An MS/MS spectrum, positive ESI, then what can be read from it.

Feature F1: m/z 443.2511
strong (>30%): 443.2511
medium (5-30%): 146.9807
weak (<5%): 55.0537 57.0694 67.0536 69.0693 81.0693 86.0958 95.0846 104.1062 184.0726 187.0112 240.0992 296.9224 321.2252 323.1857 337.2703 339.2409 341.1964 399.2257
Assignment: Low-mass fragments fit 104.1062 C5H14NO+, 95.0846 C7H11+, 86.0958 C5H12N+, 81.0693 C6H9+, 69.0693 C5H9+, 57.0694 C4H9+. It comes off at 13.4 min.

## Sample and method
Organism or sample type: Homo sapiens
Mass spectrometer: Orbitrap Fusion Lumos
Material: plasma (NIST SRM 1950)
Method: C18 HSS T3, positive mode
Extract: cold ethanol protein precipitation
Study: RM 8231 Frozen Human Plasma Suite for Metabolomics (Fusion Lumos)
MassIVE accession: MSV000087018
